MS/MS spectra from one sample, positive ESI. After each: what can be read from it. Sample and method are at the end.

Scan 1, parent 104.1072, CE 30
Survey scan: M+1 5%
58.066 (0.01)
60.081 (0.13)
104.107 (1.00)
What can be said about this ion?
Best ion formula, uncertain: C5H14NO+. Possibly formed in the source. Estimated probability 0.70. Retention time: 1.4 min.
Peak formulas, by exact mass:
  58.066 C3H8N+ (loss of C2H6O)
  60.081 C3H10N+ (loss of C2H4O)
  104.107 C5H14NO+ precursor

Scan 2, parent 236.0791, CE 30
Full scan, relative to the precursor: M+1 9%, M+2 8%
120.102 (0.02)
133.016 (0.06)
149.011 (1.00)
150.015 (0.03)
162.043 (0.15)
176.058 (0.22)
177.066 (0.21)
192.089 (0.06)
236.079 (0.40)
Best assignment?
Tentatively Hercynine, C[N+](C)(C)C(Cc1cnc[nH]1)C(=O)[O-] (C9H15N3O2, [M+K]+). Likely class: Carboxylic acids and derivatives. Another ion of the same compound would help confirm this. Estimated probability 0.65. Retention time: 1.4 min.
Peak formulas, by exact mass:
  133.016 C5H6KN2+ (loss of C4H9NO2)
  149.011 C5H6KN2O+ (loss of C4H9NO)
  162.043 C6H9KN3+ (loss of C3H6O2)
  176.058 C7H11KN3+ (loss of C2H4O2)
  192.089 C8H15KN3+ (loss of CO2)
  236.079 C9H15KN3O2+ precursor

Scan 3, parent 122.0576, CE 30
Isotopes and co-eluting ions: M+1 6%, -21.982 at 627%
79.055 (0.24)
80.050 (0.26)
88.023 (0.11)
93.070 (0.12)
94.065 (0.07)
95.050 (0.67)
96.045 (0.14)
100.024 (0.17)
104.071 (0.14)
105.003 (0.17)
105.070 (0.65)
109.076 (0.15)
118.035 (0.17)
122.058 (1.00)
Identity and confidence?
By mass alone: 80.050 C5H6N+. Formula: undetermined. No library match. Retention time: 1.3 min.

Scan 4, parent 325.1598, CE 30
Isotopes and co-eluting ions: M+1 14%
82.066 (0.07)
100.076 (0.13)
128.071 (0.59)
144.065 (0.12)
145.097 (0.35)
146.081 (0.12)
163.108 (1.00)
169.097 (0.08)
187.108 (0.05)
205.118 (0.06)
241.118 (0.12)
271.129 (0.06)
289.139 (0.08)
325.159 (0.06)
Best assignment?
[M+H]+ of C12H24N2O8; probably 5-(beta-galactosyloxy)-lysine, NCC(CCC(N)C(=O)O)OC1OC(CO)C(O)C(O)C1O or a near isomer. Estimated probability 0.72. Retention time: 1.3 min.
Peak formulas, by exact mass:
  82.066 C5H8N+
  100.076 C5H10NO+
  128.071 C6H10NO2+ (loss of C6H15NO6)
  144.065 C6H10NO3+ (loss of C6H15NO5)
  145.097 C6H13N2O2+ (loss of C6H12O6)
  146.081 C6H12NO3+ (loss of C6H13NO5)
  163.108 C6H15N2O3+ (loss of C6H10O5)
  169.097 C8H13N2O2+ (loss of C4H12O6)
  187.108 C8H15N2O3+ (loss of C4H10O5)
  205.118 C8H17N2O4+ (loss of C4H8O4)
  241.118 C11H17N2O4+ (loss of CH8O4)
  271.129 C12H19N2O5+ (loss of 3 H2O)
  289.139 C12H21N2O6+ (loss of 2 H2O)
  325.159 C12H25N2O8+ precursor
Structure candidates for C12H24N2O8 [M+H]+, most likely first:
  5-(beta-galactosyloxy)-lysine, NCC(CCC(N)C(=O)O)OC1OC(CO)C(O)C(O)C1O (0.72)
  Galactosylhydroxylysine, NCCCCC(C(=O)O)N(O)C1OC(CO)C(O)C(O)C1O (0.04)
  other (0.24)

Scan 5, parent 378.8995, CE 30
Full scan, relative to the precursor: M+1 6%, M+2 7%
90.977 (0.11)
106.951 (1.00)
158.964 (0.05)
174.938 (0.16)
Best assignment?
Likely inorganic or metal-containing ion. Estimated probability 0.80. Retention time: 1.3 min.

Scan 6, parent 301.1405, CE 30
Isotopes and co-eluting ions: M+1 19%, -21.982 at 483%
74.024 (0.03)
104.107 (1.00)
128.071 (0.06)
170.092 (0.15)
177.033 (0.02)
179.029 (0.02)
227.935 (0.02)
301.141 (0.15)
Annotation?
Best ion formula, uncertain: C16H22NaO4+. This scan alone may not settle the call. Some main peaks are unassigned, so the spectrum may be mixed. Retention time: 1.4 min.

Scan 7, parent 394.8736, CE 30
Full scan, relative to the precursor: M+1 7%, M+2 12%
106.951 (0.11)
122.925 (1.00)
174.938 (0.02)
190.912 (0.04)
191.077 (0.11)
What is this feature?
Likely inorganic or metal-containing ion. Estimated probability 0.80. Retention time: 1.3 min.

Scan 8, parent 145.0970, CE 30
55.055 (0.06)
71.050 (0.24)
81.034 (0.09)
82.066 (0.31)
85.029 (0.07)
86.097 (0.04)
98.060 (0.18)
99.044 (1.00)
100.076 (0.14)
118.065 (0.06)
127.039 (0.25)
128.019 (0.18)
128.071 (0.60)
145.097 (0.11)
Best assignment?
Likely formula C6H12N2O2 ([M+H]+, ion C6H13N2O2+). Estimated probability 0.84. The spectrum may be mixed. Retention time: 1.3 min.
Peak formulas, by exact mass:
  55.055 C4H7+ (loss of C2H6N2O2)
  71.050 C4H7O+ (loss of C2H6N2O)
  81.034 C5H5O+ (loss of CH8N2O)
  82.066 C5H8N+ (loss of CH5NO2)
  85.029 C4H5O2+ (loss of C2H8N2)
  86.097 C5H12N+ (loss of CHNO2)
  98.060 C5H8NO+ (loss of CH5NO)
  99.044 C5H7O2+ (loss of CH6N2)
  100.076 C5H10NO+ (loss of CH3NO)
  128.071 C6H10NO2+ (loss of NH3)
  145.097 C6H13N2O2+ precursor

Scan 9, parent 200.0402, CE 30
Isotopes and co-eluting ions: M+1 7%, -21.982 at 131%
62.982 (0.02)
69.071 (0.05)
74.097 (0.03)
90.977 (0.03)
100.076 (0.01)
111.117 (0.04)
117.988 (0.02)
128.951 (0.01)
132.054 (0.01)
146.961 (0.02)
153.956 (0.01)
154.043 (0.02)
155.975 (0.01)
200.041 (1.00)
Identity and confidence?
Formula: undetermined. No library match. Retention time: 1.3 min.

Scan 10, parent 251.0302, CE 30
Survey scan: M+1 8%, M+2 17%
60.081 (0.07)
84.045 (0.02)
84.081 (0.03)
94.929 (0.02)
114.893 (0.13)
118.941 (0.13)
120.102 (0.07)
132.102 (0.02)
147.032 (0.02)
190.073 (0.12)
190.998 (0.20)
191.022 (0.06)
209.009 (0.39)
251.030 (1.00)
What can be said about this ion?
Formula: undetermined. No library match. Retention time: 1.4 min.

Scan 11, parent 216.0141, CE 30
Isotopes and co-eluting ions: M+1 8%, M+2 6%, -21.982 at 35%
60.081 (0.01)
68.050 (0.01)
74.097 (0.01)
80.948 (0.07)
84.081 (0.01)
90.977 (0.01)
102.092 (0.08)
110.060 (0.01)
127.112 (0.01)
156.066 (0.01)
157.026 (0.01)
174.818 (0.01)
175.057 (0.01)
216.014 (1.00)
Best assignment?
Composition C6H8KN3NaO2+; not identified further. Another ion of the same compound would help confirm this. Retention time: 1.3 min.

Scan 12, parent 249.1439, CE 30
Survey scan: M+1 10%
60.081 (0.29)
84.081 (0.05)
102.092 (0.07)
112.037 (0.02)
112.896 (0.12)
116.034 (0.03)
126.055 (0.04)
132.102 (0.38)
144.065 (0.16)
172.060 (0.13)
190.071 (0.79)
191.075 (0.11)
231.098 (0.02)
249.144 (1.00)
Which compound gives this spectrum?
Best ion formula, uncertain: C10H21N2O5+. Estimated probability 0.73. Retention time: 1.3 min.
Peak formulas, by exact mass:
  60.081 C3H10N+ (loss of C7H11NO5)
  84.081 C5H10N+ (loss of C5H11NO5)
  102.092 C5H12NO+ (loss of C5H9NO4)
  116.034 C4H6NO3+ (loss of C6H15NO2)
  126.055 C6H8NO2+ (loss of C4H13NO3)
  132.102 C6H14NO2+ (loss of C4H7NO3)
  144.065 C6H10NO3+ (loss of C4H11NO2)
  172.060 C7H10NO4+ (loss of C3H11NO)
  190.071 C7H12NO5+ (loss of C3H9N)
  249.144 C10H21N2O5+ precursor

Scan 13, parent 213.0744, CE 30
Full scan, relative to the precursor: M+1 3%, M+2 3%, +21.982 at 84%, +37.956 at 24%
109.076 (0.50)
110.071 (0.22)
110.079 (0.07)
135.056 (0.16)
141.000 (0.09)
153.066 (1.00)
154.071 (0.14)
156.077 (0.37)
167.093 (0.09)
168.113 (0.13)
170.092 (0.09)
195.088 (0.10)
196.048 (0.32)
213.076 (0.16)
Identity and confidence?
Tentatively Arginine, NC(N)=NCCCC(N)C(=O)O (C6H14N4O2, [M+K]+). Another ion of the same compound would help confirm this. Estimated probability 0.65. Retention time: 1.3 min.
Peak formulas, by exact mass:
  109.076 C6H9N2+ (loss of H5KN2O2)
  110.071 C5H8N3+ (loss of CH6KNO2)
  156.077 C6H10N3O2+ (loss of H4KN)
  196.048 C6H11KN3O2+ (loss of NH3)
  213.076 C6H14KN4O2+ precursor

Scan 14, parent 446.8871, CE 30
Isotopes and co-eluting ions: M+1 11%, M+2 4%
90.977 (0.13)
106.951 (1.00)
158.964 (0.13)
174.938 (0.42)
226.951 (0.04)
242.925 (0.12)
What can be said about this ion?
Likely inorganic or metal-containing ion. Estimated probability 0.80. Retention time: 1.3 min.

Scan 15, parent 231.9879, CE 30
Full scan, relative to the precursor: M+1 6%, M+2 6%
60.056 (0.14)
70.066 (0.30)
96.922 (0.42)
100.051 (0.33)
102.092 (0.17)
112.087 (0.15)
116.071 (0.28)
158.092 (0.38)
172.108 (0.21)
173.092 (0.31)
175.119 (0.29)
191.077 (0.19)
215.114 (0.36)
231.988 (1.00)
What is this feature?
Formula: undetermined. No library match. Retention time: 1.4 min.

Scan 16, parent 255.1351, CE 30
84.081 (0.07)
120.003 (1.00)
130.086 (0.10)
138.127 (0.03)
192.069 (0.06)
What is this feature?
By mass alone: 130.086 C6H12NO2+, 84.081 C5H10N+. Formula: undetermined. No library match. Retention time: 1.4 min.

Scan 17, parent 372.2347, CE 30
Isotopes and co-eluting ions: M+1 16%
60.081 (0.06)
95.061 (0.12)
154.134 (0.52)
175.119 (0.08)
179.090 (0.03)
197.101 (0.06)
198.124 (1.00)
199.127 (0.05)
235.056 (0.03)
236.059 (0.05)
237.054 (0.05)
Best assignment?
By mass alone: 154.134 C8H16N3+, 95.061 C5H7N2+. Candidate ion formulas, none certain: C15H30N7O4+ 0.40. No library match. Retention time: 1.4 min.

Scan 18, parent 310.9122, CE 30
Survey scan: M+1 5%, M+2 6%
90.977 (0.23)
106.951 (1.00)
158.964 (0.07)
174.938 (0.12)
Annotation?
Likely inorganic or metal-containing ion. Estimated probability 0.80. Retention time: 1.3 min.

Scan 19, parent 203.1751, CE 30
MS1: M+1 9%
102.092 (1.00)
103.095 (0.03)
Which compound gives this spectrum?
Composition C10H23N2O2+; not identified further. Estimated probability 1.00. Retention time: 1.4 min.
Peak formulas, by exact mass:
  102.092 C5H12NO+ (loss of C5H11NO)

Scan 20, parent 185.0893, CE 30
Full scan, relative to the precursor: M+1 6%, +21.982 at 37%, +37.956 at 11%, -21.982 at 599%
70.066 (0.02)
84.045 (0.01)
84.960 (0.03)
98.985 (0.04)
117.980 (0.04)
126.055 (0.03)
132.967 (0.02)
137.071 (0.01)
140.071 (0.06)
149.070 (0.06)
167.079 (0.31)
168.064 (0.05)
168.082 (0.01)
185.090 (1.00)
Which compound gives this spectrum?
Likely formula C6H14N2O3 ([M+Na]+, ion C6H14N2NaO3+). Estimated probability 0.89. Retention time: 1.3 min.
Peak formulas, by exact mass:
  70.066 C4H8N+ (loss of C2H6NNaO3)
  84.045 C4H6NO+ (loss of C2H8NNaO2)
  126.055 C6H8NO2+ (loss of H6NNaO)
  167.079 C6H12N2NaO2+ (loss of H2O)
  168.064 C6H11NNaO3+ (loss of NH3)
  185.090 C6H14N2NaO3+ precursor

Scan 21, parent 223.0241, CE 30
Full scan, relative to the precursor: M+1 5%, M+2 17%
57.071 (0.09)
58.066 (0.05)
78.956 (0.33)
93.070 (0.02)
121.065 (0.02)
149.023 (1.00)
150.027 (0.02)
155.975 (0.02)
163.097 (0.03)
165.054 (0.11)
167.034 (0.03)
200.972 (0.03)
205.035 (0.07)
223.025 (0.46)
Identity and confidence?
Best ion formula, uncertain: C10H7O6+. Estimated probability 0.77. Retention time: 1.3 min.
Peak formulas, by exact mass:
  149.023 C8H5O3+ (loss of C2H2O3)
  223.025 C10H7O6+ precursor

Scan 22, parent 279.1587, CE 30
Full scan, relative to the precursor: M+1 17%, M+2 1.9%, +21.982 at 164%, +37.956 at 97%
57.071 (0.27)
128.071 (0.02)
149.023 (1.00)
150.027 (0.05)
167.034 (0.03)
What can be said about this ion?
[M+H]+ of C16H22O4; a weak lead is Dibutyl phthalate, CCCCOC(=O)c1ccccc1C(=O)OCCCC or something close to it. Estimated probability 0.55. Retention time: 1.3 min.
Peak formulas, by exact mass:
  57.071 C4H9+
  149.023 C8H5O3+ (loss of C8H18O)
Structure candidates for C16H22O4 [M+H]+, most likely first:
  Dibutyl phthalate, CCCCOC(=O)c1ccccc1C(=O)OCCCC (0.55)
  Diisobutyl phthalate, CC(C)COC(=O)c1ccccc1C(=O)OCC(C)C (0.11)
  other (0.34)

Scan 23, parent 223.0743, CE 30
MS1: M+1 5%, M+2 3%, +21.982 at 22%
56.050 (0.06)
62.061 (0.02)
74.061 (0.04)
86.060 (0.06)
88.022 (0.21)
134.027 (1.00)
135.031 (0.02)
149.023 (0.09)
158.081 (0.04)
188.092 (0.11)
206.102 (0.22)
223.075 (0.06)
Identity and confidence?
Likely Cystathionine, NC(CCSCC(N)C(=O)O)C(=O)O (C7H14N2O4S, [M+H]+). Estimated probability 0.87. Retention time: 1.4 min.
Peak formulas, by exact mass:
  56.050 C3H6N+ (loss of C4H9NO4S)
  86.060 C4H8NO+ (loss of C3H7NO3S)
  88.022 C3H6NS+ (loss of C4H9NO4)
  134.027 C4H8NO2S+ (loss of C3H7NO2)
  158.081 C7H12NO3+ (loss of H3NOS)
  223.075 C7H15N2O4S+ precursor
Structure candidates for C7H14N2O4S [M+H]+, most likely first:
  Cystathionine, NC(CCSCC(N)C(=O)O)C(=O)O (0.87)
  other (0.13)

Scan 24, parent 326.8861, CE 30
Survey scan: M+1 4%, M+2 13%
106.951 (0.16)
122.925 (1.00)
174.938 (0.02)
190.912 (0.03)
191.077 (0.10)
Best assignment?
Likely inorganic or metal-containing ion. Estimated probability 0.80. Retention time: 1.4 min.

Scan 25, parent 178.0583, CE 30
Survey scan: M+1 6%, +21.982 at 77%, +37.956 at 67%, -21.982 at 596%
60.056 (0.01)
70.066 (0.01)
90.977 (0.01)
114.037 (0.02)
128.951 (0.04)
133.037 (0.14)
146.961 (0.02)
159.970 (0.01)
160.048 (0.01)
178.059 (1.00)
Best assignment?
[M+Na]+ of C6H9N3O2; a weak lead is histidine, NC(Cc1c[nH]cn1)C(=O)O or something close to it. Estimated probability 0.51. Retention time: 1.3 min.
Peak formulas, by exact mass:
  70.066 C4H8N+ (loss of C2HN2NaO2)
  133.037 C5H6N2NaO+ (loss of CH3NO)
  160.048 C6H7N3NaO+ (loss of H2O)
  178.059 C6H9N3NaO2+ precursor
Structure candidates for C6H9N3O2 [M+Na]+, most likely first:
  histidine, NC(Cc1c[nH]cn1)C(=O)O (0.45)
  NC(Cc1cn2n1C2)C(=O)O (0.03)
  other (0.52)

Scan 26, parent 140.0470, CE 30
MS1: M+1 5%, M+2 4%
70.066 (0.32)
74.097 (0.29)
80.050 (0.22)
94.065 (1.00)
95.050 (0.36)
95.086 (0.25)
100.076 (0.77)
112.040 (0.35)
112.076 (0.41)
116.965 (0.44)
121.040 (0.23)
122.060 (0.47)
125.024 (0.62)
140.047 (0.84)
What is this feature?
Composition C5H11KNO+; not identified further. Another ion of the same compound would help confirm this. Retention time: 1.4 min.

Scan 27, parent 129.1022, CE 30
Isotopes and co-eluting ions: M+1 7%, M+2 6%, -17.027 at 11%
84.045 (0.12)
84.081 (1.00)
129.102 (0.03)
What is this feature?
Likely formula C6H12N2O ([M+H]+, ion C6H13N2O+). Estimated probability 0.70. Retention time: 1.3 min.
Peak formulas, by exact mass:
  84.045 C4H6NO+ (loss of C2H7N)
  84.081 C5H10N+ (loss of CH3NO)
  129.102 C6H13N2O+ precursor
Structure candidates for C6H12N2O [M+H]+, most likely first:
  5-(dimethylamino)pyrrolidin-2-one, CN(C)C1CCC(=O)N1 (0.08)
  NC1CCCCNC1=O (0.06)
  other (0.86)

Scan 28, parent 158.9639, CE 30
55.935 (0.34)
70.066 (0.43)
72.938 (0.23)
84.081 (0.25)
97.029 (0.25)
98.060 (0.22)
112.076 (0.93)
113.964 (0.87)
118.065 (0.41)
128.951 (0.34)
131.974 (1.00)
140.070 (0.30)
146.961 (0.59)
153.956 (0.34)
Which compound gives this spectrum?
Formula: undetermined. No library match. Retention time: 1.4 min.

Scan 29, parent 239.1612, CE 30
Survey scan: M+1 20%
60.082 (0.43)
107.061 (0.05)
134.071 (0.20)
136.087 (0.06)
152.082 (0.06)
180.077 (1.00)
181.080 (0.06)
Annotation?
By mass alone: 152.082 C7H10N3O+, 136.087 C7H10N3+, 134.071 C7H8N3+. Formula: undetermined. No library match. Retention time: 1.3 min.

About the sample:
Organism or sample type: Mus musculus
Mass spectrometer: Thermo Q Exactive Orbitrap
Treatment: sham surgery
Time: day 21 after surgery
Material: kidney
Strain: C57BL/6
Method: positive mode
Data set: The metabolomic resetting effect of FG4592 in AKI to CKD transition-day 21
